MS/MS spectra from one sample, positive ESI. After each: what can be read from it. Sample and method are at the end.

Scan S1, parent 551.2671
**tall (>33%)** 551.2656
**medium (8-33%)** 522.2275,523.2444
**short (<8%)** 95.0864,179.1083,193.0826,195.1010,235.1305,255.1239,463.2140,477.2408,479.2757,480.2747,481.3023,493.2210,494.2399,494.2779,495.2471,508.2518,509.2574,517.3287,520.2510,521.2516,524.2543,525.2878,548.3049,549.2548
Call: Best ion formula, uncertain: C33H35N4O4+. A better scan would help confirm this. Observed at 7.1 min.

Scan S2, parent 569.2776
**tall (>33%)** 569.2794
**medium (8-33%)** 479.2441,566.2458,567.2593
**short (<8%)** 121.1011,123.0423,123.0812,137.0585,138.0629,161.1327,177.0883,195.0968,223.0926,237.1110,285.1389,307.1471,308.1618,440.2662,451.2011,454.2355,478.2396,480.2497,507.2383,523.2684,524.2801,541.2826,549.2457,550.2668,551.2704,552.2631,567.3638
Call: Precursor loses CO to 541.2826. Fragments with one fitting formula: 161.1327 C12H17+, 123.0812 C8H11O+, 121.1011 C9H13+. Observed at 7.1 min.

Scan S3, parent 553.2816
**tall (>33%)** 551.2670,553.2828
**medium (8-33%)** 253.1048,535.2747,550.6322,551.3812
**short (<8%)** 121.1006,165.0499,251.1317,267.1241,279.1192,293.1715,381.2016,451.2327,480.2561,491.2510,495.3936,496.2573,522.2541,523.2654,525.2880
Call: Precursor loses CO to 525.2880. Fragments with one fitting formula: 121.1006 C9H13+. Observed at 7.6 min.

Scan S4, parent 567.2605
**tall (>33%)** 567.2612 [C33H35N4O5+ (precursor)]
**medium (8-33%)** 495.2751 [C31H35N4O2+ loss of C2O3],523.2697 [C32H35N4O3+ loss of CO2],524.2351,539.2667 [C32H35N4O4+ loss of CO],540.2742,565.2404
**short (<8%)** 123.0407 [C2H7N2O4+],123.0818,239.0859 [C19H11+],251.1270 [C14H19O4+],295.1131 [C22H15O+],449.2525,466.2284,477.2663 [C31H33N4O+ loss of C2H2O4],480.2513,508.2508,510.2256,522.2614 [C32H34N4O3+•],525.2426,538.2579 [C32H34N4O4+•],541.2657,549.2537,550.2527,565.4142
Call: Best ion formula, uncertain: C33H35N4O5+. Observed at 7.9 min.
Chance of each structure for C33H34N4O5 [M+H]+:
  0.09 C=Cc1c2[nH]c(c1C)C=C1NC(=C3c4[nH]c(c(C)c4C(=O)C3C(=O)O)C=c3[nH]c(c(C)c3C)=C2)C(CCC(=O)O)C1C
  0.05 C=Cc1c2[nH]c(c1C)C=C1NC(=C3c4[nH]c(c(C)c4C(=O)C3C(=O)O)C=c3cc(C)c([nH]3)=C2)C(CCC(=O)OC)C1C
  0.03 C=Cc1c(C)c2[nH]c1=Cc1[nH]c(c(CC)c1C)CC1=C(C)c3c(O)oc(=O)c(c3=N1)=C1N=C(C=2)C(C)C1CCC(=O)O
  0.83 none of these

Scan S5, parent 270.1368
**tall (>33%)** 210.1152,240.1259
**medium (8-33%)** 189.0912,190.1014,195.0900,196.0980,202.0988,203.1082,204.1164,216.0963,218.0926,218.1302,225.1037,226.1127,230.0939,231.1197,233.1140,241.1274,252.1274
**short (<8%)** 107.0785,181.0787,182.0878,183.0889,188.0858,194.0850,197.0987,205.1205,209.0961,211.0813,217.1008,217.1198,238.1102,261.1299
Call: Precursor loses CH2O to 240.1259, C2H4O2 to 210.1152. Observed at 7.9 min.

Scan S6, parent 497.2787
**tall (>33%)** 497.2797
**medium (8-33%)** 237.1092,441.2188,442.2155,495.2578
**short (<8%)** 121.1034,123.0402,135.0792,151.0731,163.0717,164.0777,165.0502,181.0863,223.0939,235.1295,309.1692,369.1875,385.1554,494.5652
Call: Best ion formula, uncertain: C24H41N4O5S+. A better scan would help confirm this. Observed at 8.0 min.

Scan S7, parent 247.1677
**tall (>33%)** 124.0867 [C6H10N3+]
**medium (8-33%)** 148.0869 [C8H10N3+ loss of C4H9N3],165.1127 [C8H13N4+ loss of C4H6N2]
**short (<8%)** 83.0598,107.0581,125.0912,149.0936
Call: Best ion formula, uncertain: C12H19N6+. Observed at 9.0 min.

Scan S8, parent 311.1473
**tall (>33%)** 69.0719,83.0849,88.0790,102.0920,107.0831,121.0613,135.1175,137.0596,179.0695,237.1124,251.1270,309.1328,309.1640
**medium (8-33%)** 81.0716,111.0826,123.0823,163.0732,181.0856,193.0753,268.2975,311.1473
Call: Best ion formula, uncertain: C16H23O6+. A better scan would help confirm this. Observed at 9.2 min.

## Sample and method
Organism: Ceratotherium simum simum
Mass spectrometer: maXis
Preparation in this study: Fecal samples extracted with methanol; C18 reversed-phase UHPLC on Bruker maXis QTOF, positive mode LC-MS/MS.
Run details: material: feces; extract: methanol; method: C18 UHPLC, Bruker maXis QTOF, positive mode
Study: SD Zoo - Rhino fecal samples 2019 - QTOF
